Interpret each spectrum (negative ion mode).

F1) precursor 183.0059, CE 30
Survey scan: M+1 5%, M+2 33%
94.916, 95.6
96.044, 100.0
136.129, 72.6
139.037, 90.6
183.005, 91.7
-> Best ion formula, uncertain: C5H8ClO5-. Another ion of the same compound would help confirm this. Some main peaks are unassigned, so the spectrum may be mixed. Retention time: 1.9 min.

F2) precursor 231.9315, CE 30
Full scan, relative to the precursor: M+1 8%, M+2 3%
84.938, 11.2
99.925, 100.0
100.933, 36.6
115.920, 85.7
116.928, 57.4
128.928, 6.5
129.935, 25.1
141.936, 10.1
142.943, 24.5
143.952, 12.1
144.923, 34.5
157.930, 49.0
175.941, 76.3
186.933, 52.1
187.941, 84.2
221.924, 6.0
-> Likely inorganic or metal-containing ion. Retention time: 1.9 min.

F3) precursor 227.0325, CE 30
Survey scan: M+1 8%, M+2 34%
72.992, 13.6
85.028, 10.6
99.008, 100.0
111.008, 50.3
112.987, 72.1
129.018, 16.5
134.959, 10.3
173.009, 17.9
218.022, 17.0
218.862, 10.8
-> Ion C7H12ClO6-, likely [M+Cl]- of C7H12O6; structure open. Another ion of the same compound would help confirm this. Retention time: 1.9 min.
Fragment ions: 72.992: C2HO3-; 85.028: C4H5O2-; 99.008: C4H3O3-; 111.008: C5H3O3-; 112.987: C4HO4-; 129.018: C5H5O4-

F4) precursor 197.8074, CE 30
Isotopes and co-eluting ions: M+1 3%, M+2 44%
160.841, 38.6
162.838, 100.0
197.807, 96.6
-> Likely inorganic or metal-containing ion. This scan alone may not settle the call. Retention time: 1.9 min.

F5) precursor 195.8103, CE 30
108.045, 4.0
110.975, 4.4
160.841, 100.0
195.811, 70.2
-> Likely inorganic or metal-containing ion. This scan alone may not settle the call. Retention time: 1.9 min.

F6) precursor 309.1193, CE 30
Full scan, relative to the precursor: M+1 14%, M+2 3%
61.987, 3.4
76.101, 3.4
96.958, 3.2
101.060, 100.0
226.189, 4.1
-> Best ion formula, uncertain: C12H21O9-. Retention time: 1.9 min.
Fragment ions: 101.060: C5H9O2-

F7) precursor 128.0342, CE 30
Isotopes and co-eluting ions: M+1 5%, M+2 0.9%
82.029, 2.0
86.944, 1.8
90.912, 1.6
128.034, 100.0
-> Best ion formula, uncertain: C5H6NO3-. Retention time: 1.9 min.

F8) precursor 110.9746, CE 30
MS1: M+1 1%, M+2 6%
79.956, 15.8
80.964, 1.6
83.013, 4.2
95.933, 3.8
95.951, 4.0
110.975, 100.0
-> [M-H]- of CH4O4S, probably Methyl bisulfate, COS(=O)(=O)O. Class: Organic sulfuric acids and derivatives. Retention time: 1.9 min.
Fragment ions: 80.964: HO3S-; 110.975: precursor
Ranked candidates for CH4O4S [M-H]-: Methyl bisulfate, COS(=O)(=O)O, p=0.78; not listed, p=0.22

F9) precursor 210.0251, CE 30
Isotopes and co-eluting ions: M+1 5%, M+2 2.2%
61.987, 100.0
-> Best ion formula, uncertain: C5H8NO8-. Retention time: 2.0 min.

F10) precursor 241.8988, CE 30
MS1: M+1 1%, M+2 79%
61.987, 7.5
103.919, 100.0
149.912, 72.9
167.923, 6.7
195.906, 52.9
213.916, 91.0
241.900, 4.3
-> Likely inorganic or metal-containing ion. Retention time: 2.0 min.

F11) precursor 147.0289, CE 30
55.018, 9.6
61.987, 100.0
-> Best ion formula, uncertain: C5H7O5-. Another ion of the same compound would help confirm this. Some main peaks are unassigned, so the spectrum may be mixed. The spectrum may be mixed. Retention time: 2.0 min.

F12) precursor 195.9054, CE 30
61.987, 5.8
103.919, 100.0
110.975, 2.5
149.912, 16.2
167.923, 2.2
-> Likely inorganic or metal-containing ion. Retention time: 2.0 min.

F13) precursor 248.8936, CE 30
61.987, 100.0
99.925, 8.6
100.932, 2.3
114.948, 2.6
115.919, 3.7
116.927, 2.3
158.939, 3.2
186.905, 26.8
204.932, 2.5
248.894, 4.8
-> Likely inorganic or metal-containing ion. Retention time: 2.0 min.

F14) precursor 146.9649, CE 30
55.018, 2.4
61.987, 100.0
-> Likely inorganic or metal-containing ion. Retention time: 2.0 min.

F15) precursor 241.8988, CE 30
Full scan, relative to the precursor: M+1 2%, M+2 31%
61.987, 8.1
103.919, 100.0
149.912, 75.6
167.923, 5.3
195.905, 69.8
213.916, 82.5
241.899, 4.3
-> Likely inorganic or metal-containing ion. Retention time: 2.0 min.

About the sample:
Source: Arabidopsis thaliana
Instrument: Thermo Q Exactive HF hybrid Orbitrap
Preparation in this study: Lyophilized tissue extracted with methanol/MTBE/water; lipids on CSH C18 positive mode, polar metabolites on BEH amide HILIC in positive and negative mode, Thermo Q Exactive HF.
Material: plant tissue
Method: HILIC amide, negative mode
Project: Arabidopsis Nit1 knockout metabolomics
